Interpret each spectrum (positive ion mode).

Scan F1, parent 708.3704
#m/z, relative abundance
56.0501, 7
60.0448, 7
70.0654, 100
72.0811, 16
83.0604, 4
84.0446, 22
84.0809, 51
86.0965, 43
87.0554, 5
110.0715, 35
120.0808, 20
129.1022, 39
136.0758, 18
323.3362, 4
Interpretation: Tentative formulas, best first: C35H54N3O12+ (92% of fragment height). Low-mass fragments fit 136.0758 C8H10NO+, 129.1022 C6H13N2O+, 120.0808 C8H10N+, 110.0715 C5H8N3+, 86.0965 C5H12N+, 84.0809 C5H10N+, 84.0446 C4H6NO+, 72.0811 C4H10N+, 70.0654 C4H8N+, 60.0448 C2H6NO+, 56.0501 C3H6N+. Eluted at 3.3 min.

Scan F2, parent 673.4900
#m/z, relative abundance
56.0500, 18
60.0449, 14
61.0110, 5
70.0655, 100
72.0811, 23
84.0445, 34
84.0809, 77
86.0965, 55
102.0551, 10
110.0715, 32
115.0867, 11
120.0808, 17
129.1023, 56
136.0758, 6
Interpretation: Tentative composition C38H65N4O6+. Eluted at 3.3 min.
Peaks:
56.0500 C3H6N+
60.0449 C2H6NO+
70.0655 C4H8N+
72.0811 C4H10N+
84.0445 C4H6NO+
84.0809 C5H10N+
86.0965 C5H12N+
102.0551 C4H8NO2+
110.0715 C5H8N3+
115.0867 C5H11N2O+
120.0808 C8H10N+
129.1023 C6H13N2O+
136.0758 C8H10NO+

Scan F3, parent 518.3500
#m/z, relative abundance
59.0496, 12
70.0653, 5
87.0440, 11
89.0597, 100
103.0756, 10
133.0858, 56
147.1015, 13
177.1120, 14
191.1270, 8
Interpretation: Tentative formulas, best first: C27H52NO6S+ (88% of fragment height). Low-mass fragments fit 147.1015 C7H15O3+, 133.0858 C6H13O3+, 103.0756 C5H11O2+, 89.0597 C4H9O2+, 87.0440 C4H7O2+, 59.0496 C3H7O+. Eluted at 3.4 min.

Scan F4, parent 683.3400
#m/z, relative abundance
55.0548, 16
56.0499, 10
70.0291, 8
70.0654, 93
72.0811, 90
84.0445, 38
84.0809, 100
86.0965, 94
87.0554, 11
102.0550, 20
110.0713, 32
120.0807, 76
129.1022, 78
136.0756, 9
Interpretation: Low-mass fragments fit 136.0756 C8H10NO+, 129.1022 C6H13N2O+, 120.0807 C8H10N+, 110.0713 C5H8N3+, 102.0550 C4H8NO2+, 87.0554 C3H7N2O+, 86.0965 C5H12N+, 84.0809 C5H10N+, 84.0445 C4H6NO+, 72.0811 C4H10N+, 70.0654 C4H8N+, 70.0291 C3H4NO+, 56.0499 C3H6N+, 55.0548 C4H7+. Eluted at 3.5 min.

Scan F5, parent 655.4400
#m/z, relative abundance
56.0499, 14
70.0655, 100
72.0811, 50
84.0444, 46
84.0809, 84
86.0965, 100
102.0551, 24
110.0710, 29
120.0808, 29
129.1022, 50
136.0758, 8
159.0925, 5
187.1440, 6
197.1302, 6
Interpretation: Low-mass fragments fit 136.0758 C8H10NO+, 129.1022 C6H13N2O+, 120.0808 C8H10N+, 110.0710 C5H8N3+, 102.0551 C4H8NO2+, 86.0965 C5H12N+, 84.0809 C5H10N+, 84.0444 C4H6NO+, 72.0811 C4H10N+, 70.0655 C4H8N+, 56.0499 C3H6N+. Eluted at 3.7 min.

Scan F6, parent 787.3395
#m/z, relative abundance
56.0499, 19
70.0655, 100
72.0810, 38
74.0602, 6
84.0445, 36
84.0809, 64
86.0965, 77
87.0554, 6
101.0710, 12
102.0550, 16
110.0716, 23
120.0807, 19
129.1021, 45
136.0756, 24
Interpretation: Low-mass fragments fit 136.0756 C8H10NO+, 129.1021 C6H13N2O+, 120.0807 C8H10N+, 110.0716 C5H8N3+, 102.0550 C4H8NO2+, 101.0710 C4H9N2O+, 87.0554 C3H7N2O+, 86.0965 C5H12N+, 84.0809 C5H10N+, 84.0445 C4H6NO+, 74.0602 C3H8NO+, 72.0810 C4H10N+, 70.0655 C4H8N+, 56.0499 C3H6N+. Eluted at 3.7 min.

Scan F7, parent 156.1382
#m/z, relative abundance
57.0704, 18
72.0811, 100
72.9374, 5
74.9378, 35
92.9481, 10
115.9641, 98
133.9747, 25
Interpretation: Ion C9H18NO+, likely [M+H]+ of C9H17NO; structure open. Some main peaks are unassigned, so the spectrum may be mixed. Eluted at 3.8 min.

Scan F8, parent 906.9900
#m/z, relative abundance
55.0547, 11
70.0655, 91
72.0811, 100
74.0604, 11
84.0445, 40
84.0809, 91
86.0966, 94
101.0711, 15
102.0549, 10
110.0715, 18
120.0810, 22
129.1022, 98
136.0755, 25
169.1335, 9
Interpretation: Low-mass fragments fit 169.1335 C9H17N2O+, 136.0755 C8H10NO+, 129.1022 C6H13N2O+, 120.0810 C8H10N+, 110.0715 C5H8N3+, 102.0549 C4H8NO2+, 101.0711 C4H9N2O+, 86.0966 C5H12N+, 84.0809 C5H10N+, 84.0445 C4H6NO+, 74.0604 C3H8NO+, 72.0811 C4H10N+, 70.0655 C4H8N+, 55.0547 C4H7+. Eluted at 3.9 min.

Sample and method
Source: Mus musculus
Acquired on: Q Exactive
Preparation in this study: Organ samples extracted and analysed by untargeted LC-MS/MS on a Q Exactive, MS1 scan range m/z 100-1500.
Sex: female
Material: brain
Dataset: ABX 3D Mouse Plates 22-28
Accession: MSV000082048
